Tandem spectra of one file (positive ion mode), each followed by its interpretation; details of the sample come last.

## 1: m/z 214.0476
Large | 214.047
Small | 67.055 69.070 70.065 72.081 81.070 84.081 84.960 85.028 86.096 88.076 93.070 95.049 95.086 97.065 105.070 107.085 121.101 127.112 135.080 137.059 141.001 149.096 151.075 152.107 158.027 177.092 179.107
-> Best ion formula, uncertain: C10H9NNaO3+. RT = 2.0 min

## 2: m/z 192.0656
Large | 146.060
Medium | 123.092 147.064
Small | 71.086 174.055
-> Likely (2-oxo-2,3-dihydro-1H-indol-3-yl)acetic acid, O=C(O)CC1C(O)=Nc2ccccc21 (C10H9NO3, [M+H]+). Class: Indoles and derivatives. RT = 2.1 min.
Fragment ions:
146.060 C9H8NO+ (CH2O2 lost)
174.055 C10H8NO2+ (H2O lost)
Candidates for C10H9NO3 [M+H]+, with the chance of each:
(2-oxo-2,3-dihydro-1H-indol-3-yl)acetic acid, O=C(O)CC1C(O)=Nc2ccccc21 (0.76)
4-hydroxy-1,2-dihydroquinoline-2-carboxylic acid, O=C(O)C1C=C(O)c2ccccc2N1 (0.03)
something else (0.21)

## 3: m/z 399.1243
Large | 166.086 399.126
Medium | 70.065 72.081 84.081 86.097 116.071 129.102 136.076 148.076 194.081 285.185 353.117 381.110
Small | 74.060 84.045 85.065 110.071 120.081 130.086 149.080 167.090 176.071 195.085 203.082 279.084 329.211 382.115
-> Best ion formula, uncertain: C17H20N4NaO6+. This ion alone may not settle the call. RT = 2.1 min.
Fragment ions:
70.065 C4H8N+
72.081 C4H10N+
74.060 C3H8NO+
84.045 C4H6NO+
84.081 C5H10N+
86.097 C5H12N+
110.071 C5H8N3+
116.071 C5H10NO2+
120.081 C8H10N+
129.102 C6H13N2O+
136.076 C8H10NO+
148.076 C9H10NO+
166.086 C9H12NO2+
176.071 C10H10NO2+
194.081 C10H12NO3+
399.126 precursor

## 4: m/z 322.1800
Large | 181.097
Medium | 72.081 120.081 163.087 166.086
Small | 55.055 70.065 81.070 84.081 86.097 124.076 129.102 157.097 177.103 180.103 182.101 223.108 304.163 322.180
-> Low-mass fragments fit 120.081 C8H10N+, 86.097 C5H12N+, 72.081 C4H10N+. RT = 2.1 min

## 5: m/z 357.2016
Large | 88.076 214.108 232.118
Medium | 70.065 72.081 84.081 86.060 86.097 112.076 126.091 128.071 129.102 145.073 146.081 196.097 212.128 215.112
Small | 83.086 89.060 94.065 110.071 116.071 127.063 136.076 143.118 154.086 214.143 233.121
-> Best ion formula, uncertain: C17H29N2O6+. This ion alone may not settle the call. RT = 2.1 min.
Fragment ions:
70.065 C4H8N+
72.081 C4H10N+
83.086 C6H11+
84.081 C5H10N+
86.060 C4H8NO+
86.097 C5H12N+
88.076 C4H10NO+
89.060 C4H9O2+
94.065 C6H8N+
112.076 C6H10NO+
116.071 C5H10NO2+
126.091 C7H12NO+
128.071 C6H10NO2+
129.102 C6H13N2O+
136.076 C8H10NO+
143.118 C7H15N2O+
146.081 C6H12NO3+
154.086 C8H12NO2+
196.097 C10H14NO3+
212.128 C11H18NO3+
214.108 C10H16NO4+
214.143 C11H20NO3+
232.118 C10H18NO5+

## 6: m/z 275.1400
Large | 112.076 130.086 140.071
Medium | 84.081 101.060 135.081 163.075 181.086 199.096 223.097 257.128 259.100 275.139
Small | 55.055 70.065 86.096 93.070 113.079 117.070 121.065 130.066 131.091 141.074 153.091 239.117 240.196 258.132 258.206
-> Precursor loses H2O to 257.128. Formula candidates: C15H19N2O3+ (score 0.85, explains 73%). The first would be C15H18N2O3 as [M+H]+. Assuming C15H19N2O3+: fragments: 257.128 C15H17N2O2+, 239.117 C15H15N2O+, 181.086 C10H13O3+, 163.075 C10H11O2+, 153.091 C9H13O2+, 140.071 C7H10NO2+, 135.081 C9H11O+, 130.086 C6H12NO2+, 130.066 C9H8N+, 121.065 C8H9O+, 117.070 C9H9+, 112.076 C6H10NO+, 101.060 C5H9O2+, 93.070 C7H9+, 86.096 C5H12N+, 84.081 C5H10N+, 70.065 C4H8N+, 55.055 C4H7+. RT = 2.1 min

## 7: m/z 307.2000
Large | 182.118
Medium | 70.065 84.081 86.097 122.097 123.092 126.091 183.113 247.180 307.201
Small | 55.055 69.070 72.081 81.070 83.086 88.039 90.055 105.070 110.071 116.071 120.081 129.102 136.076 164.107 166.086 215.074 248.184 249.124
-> Best ion formula, uncertain: C17H27N2O3+. This scan alone may not settle the call. RT = 2.1 min.
Fragment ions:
69.070 C5H9+
70.065 C4H8N+
72.081 C4H10N+
83.086 C6H11+
84.081 C5H10N+
86.097 C5H12N+
88.039 C3H6NO2+
90.055 C3H8NO2+
116.071 C5H10NO2+
120.081 C8H10N+
122.097 C8H12N+
123.092 C7H11N2+
126.091 C7H12NO+
129.102 C6H13N2O+
136.076 C8H10NO+
164.107 C10H14NO+
166.086 C9H12NO2+
182.118 C10H16NO2+
183.113 C9H15N2O2+
247.180 C15H23N2O+ (C2H4O2 lost)
307.201 precursor

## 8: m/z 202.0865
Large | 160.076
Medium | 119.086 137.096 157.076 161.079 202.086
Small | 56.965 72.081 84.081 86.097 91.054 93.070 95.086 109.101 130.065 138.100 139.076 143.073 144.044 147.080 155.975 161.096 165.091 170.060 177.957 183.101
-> Best ion formula, uncertain: C12H12NO2+. This scan alone may not settle the call. RT = 2.1 min.
Fragment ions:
93.070 C7H9+
119.086 C9H11+ (C3HNO2 lost)
160.076 C10H10NO+ (C2H2O lost)
170.060 C11H8NO+ (CH4O lost)
202.086 precursor

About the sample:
Sample origin: Rattus norvegicus
Instrument: Q Exactive
Study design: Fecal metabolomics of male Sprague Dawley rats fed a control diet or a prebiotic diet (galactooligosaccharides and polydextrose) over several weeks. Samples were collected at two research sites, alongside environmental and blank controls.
Material: feces
Dataset: ONR RatStudy
